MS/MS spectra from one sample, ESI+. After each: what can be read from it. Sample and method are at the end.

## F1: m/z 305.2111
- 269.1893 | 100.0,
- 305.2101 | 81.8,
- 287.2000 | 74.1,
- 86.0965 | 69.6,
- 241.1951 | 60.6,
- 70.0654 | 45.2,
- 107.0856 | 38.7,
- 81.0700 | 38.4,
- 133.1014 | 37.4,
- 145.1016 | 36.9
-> Mass differences fit H2O to 287.2000, 2 H2O to 269.1893, CH2O2 + H2O to 241.1951. Fragments with one fitting formula: 145.1016 C11H13+, 133.1014 C10H13+, 107.0856 C8H11+, 86.0965 C5H12N+, 81.0700 C6H9+, 70.0654 C4H8N+. Formula: undetermined. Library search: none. RT 2.3 min.

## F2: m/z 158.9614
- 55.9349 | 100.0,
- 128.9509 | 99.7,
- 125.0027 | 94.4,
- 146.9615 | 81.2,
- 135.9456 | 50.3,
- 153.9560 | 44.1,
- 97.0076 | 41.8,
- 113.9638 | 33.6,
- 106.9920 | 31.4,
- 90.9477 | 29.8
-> Reads as inorganic or metal-containing ion. RT 2.3 min.

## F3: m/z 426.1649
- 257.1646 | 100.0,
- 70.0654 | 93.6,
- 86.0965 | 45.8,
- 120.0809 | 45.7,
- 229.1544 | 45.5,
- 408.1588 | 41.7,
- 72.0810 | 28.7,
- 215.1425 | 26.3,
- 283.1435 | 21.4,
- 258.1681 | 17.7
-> Fragments with one fitting formula: 120.0809 C8H10N+, 86.0965 C5H12N+, 72.0810 C4H10N+, 70.0654 C4H8N+. Tentative formulas, best first: C22H24N3O6+, score 0.30. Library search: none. RT 2.3 min.

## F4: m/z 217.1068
- 155.0704 | 100.0 C8H11O3+ (loss of C2H6O2),
- 173.0811 | 88.0 C8H13O4+ (loss of C2H4O),
- 217.1068 | 68.8 C10H17O5+ precursor,
- 111.0442 | 59.4 C6H7O2+ (loss of C4H10O3),
- 137.0982 | 30.9,
- 129.0565 | 28.0,
- 101.0599 | 19.6 C5H9O2+ (loss of C5H8O3),
- 83.0493 | 17.5 C5H7O+ (loss of C5H10O4),
- 119.0858 | 17.4 C9H11+ (loss of CH6O5),
- 89.0597 | 16.2 C4H9O2+ (loss of C6H8O3)
-> Likely formula C10H16O5 ([M+H]+, ion C10H17O5+). RT 2.3 min.
Structure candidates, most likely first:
- Lactone G (AA-DEG), O=C1CCCCC(=O)OCCOCCO1 as [M+H]+ (0.10)
- bis(2-hydroxyethyl) hexanedioate, O=C(CCCCC(=O)OCCO)OCCO as [M+H-H2O]+ (0.05)
- not listed (0.85)

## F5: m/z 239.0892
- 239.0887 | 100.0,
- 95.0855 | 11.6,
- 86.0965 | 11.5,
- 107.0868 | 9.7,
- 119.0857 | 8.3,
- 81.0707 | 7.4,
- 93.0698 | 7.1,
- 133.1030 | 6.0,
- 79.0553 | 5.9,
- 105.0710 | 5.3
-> Fragments with one fitting formula: 95.0855 C7H11+, 93.0698 C7H9+, 86.0965 C5H12N+, 81.0707 C6H9+, 79.0553 C6H7+. Formula: undetermined. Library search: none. RT 2.4 min.

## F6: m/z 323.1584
- 164.0705 | 100.0 C9H10NO2+ (loss of C7H13NO3),
- 182.0813 | 80.8 C9H12NO3+ (loss of C7H11NO2),
- 124.0758 | 19.1 C7H10NO+ (loss of C9H13NO4),
- 136.0758 | 9.4 C8H10NO+ (loss of C8H13NO4),
- 165.0741 | 7.1,
- 138.0915 | 6.9 C8H12NO+ (loss of C8H11NO4),
- 183.0847 | 6.3,
- 86.0964 | 3.5,
- 150.0549 | 3.2,
- 126.0913 | 3.2
-> Tentative composition C16H23N2O5+. RT 2.4 min.

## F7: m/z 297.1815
- 139.0503 | 100.0 C6H7N2O2+ (loss of C9H18O2),
- 297.1808 | 62.4 C15H25N2O4+ precursor,
- 86.0964 | 21.2 C5H12N+,
- 121.0396 | 9.1 C6H5N2O+ (loss of C9H20O3),
- 140.0544 | 8.1,
- 110.0714 | 7.4,
- 81.0700 | 6.4 C6H9+,
- 70.0653 | 4.5 C4H8N+,
- 71.0857 | 4.4 C5H11+,
- 141.1275 | 4.2 C9H17O+ (loss of C6H8N2O3)
-> Tentative composition C15H25N2O4+. Another ion of the same compound would help confirm this. RT 2.4 min.

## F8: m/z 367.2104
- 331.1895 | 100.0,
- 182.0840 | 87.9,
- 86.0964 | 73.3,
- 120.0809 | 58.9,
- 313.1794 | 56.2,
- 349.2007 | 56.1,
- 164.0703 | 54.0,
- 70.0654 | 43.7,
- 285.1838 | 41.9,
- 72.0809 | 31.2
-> Mass differences fit H2O to 349.2007, 2 H2O to 331.1895, 3 H2O to 313.1794. Fragments with one fitting formula: 120.0809 C8H10N+, 86.0964 C5H12N+, 72.0809 C4H10N+, 70.0654 C4H8N+. Formula: undetermined. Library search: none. RT 2.4 min.

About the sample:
Organism or sample type: Mus musculus
Acquired on: Q-Exactive
Preparation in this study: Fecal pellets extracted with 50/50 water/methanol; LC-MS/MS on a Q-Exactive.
Sample: latitude and longitude as deposited: 32.84 N, 117.26 W; medium: high-fat diet; genotype: LDLR knockout; cage: 6; material: feces; extract: 50/50 water/methanol; time: collection 6; treatment: intermittent hypoxia (IHH); dose: 6 weeks; setting: In chamber
Title: Mouse Fecal Metabolites
Keywords: Mouse, Fecal, Feces
Accession: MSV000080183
